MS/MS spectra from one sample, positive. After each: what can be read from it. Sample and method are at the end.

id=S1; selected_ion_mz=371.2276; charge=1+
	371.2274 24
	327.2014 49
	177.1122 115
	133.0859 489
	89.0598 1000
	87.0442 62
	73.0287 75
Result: [M+H]+ of C16H34O9, probably Octaethylene glycol, OCCOCCOCCOCCOCCOCCOCCOCCO. Confidence 0.73. RT 0.2 min.
Assigned peaks: 371.2274 C16H35O9+ (precursor); 327.2014 C14H31O8+; 177.1122 C8H17O4+ (piece *CCOCCOCCOCCO); 133.0859 C6H13O3+ (piece *CCOCCOCCO); 89.0598 C4H9O2+ (piece *CCOCCO); 87.0442 C4H7O2+; 73.0287 C3H5O2+
Chance of each structure for C16H34O9 [M+H]+: Octaethylene glycol, OCCOCCOCCOCCOCCOCCOCCOCCO: 0.73; none of these: 0.27

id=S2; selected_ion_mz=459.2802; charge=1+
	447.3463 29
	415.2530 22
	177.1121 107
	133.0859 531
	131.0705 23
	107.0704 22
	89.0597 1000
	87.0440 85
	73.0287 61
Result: [M+H]+ of C20H42O11; best candidate, uncertain: decaethylene glycol, OCCOCCOCCOCCOCCOCCOCCOCCOCCOCCO. Confidence 0.67. RT 0.1 min.
Assigned peaks: 177.1121 C8H17O4+; 133.0859 C6H13O3+; 89.0597 C4H9O2+; 87.0440 C4H7O2+; 73.0287 C3H5O2+
Chance of each structure for C20H42O11 [M+H]+: decaethylene glycol, OCCOCCOCCOCCOCCOCCOCCOCCOCCOCCO: 0.67; none of these: 0.33

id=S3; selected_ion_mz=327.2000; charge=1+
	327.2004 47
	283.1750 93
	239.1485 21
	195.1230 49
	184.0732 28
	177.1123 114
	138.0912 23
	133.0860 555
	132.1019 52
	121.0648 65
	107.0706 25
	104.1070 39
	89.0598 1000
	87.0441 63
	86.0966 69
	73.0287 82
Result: [M+H]+ of C14H30O8, probably heptaethylene glycol, OCCOCCOCCOCCOCCOCCOCCO. Confidence 0.72. RT 0.4 min.
Assigned peaks: 327.2004 C14H31O8+ (precursor); 283.1750 C12H27O7+; 195.1230 C8H19O5+ (piece *OCCOCCOCCOCCO); 177.1123 C8H17O4+ (piece *CCOCCOCCOCCO); 133.0860 C6H13O3+ (piece *CCOCCOCCO); 121.0648 C8H9O+; 89.0598 C4H9O2+ (piece *CCOCCO); 87.0441 C4H7O2+; 73.0287 C3H5O2+
Chance of each structure for C14H30O8 [M+H]+: heptaethylene glycol, OCCOCCOCCOCCOCCOCCOCCO: 0.72; none of these: 0.28

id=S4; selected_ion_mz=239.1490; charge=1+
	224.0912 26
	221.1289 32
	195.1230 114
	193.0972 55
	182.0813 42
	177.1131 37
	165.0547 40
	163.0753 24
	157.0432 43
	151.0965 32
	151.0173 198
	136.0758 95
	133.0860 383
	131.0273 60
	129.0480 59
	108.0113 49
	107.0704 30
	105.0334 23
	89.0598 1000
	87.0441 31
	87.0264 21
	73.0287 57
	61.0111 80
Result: Tentatively pentaethylene glycol, OCCOCCOCCOCCOCCO or a related isomer (C10H22O6, [M+H]+). A better scan would help confirm this. Confidence 0.54. RT 0.4 min.
Assigned peaks: 195.1230 C8H19O5+; 133.0860 C6H13O3+; 89.0598 C4H9O2+; 73.0287 C3H5O2+
Chance of each structure for C10H22O6 [M+H]+: pentaethylene glycol, OCCOCCOCCOCCOCCO: 0.42; none of these: 0.58

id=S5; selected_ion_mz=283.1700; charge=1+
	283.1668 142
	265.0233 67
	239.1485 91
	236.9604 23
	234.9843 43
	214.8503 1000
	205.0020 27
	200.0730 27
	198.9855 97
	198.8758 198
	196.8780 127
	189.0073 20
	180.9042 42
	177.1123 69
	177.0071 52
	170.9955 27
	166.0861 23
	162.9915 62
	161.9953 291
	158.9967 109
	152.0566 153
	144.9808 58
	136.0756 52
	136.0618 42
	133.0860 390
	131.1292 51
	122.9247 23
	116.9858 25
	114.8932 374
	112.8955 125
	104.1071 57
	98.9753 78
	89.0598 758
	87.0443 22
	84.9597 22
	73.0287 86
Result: Low-mass fragments fit 133.0860 C6H13O3+, 131.1292 C5H15N4+, 104.1071 C5H14NO+, 89.0598 C4H9O2+, 73.0287 C3H5O2+. Often a marker: 133.0860 (polyethylene glycol unit), 89.0598 (polyethylene glycol unit); isomers are possible. RT 0.2 min.

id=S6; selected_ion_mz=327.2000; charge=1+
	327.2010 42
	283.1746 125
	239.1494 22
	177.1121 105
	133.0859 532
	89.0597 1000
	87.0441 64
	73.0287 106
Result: [M+H]+ of C14H30O8, probably heptaethylene glycol, OCCOCCOCCOCCOCCOCCOCCO. Class: Organooxygen compounds. Confidence 0.74. RT 0.1 min.
Assigned peaks: 327.2010 C14H31O8+ (precursor); 283.1746 C12H27O7+; 177.1121 C8H17O4+ (piece *CCOCCOCCOCCO); 133.0859 C6H13O3+ (piece *CCOCCOCCO); 89.0597 C4H9O2+ (piece *CCOCCO); 87.0441 C4H7O2+; 73.0287 C3H5O2+
Chance of each structure for C14H30O8 [M+H]+: heptaethylene glycol, OCCOCCOCCOCCOCCOCCOCCO: 0.74; none of these: 0.26

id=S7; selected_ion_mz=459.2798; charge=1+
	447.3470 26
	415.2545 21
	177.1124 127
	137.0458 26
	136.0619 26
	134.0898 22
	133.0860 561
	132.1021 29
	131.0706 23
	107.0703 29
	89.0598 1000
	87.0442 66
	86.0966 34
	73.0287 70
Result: [M+H]+ of C20H42O11; best candidate, uncertain: decaethylene glycol, OCCOCCOCCOCCOCCOCCOCCOCCOCCOCCO. Confidence 0.66. RT 0.4 min.
Assigned peaks: 177.1124 C8H17O4+; 133.0860 C6H13O3+; 89.0598 C4H9O2+; 87.0442 C4H7O2+; 73.0287 C3H5O2+
Chance of each structure for C20H42O11 [M+H]+: decaethylene glycol, OCCOCCOCCOCCOCCOCCOCCOCCOCCOCCO: 0.66; none of these: 0.34

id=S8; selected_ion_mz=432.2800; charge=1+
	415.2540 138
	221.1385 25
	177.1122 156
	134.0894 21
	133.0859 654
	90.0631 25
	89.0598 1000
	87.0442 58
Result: [M+NH4]+ of C18H38O10, probably Nonaethylene glycol, OCCOCCOCCOCCOCCOCCOCCOCCOCCO. Confidence 0.88. RT 0.1 min.
Assigned peaks: 415.2540 C18H39O10+; 177.1122 C8H17O4+ (piece *CCOCCOCCOCCO); 133.0859 C6H13O3+ (piece *CCOCCOCCO); 89.0598 C4H9O2+ (piece *CCOCCO); 87.0442 C4H7O2+
Chance of each structure for C18H38O10 [M+NH4]+: Nonaethylene glycol, OCCOCCOCCOCCOCCOCCOCCOCCOCCO: 0.88; none of these: 0.12

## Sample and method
Source given for the study: environmental samples
Instrument: Q Exactive
Preparation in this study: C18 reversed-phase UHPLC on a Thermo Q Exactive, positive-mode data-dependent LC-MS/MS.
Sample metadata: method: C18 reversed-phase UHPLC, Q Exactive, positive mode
Title: EMP 500 Metabolomics
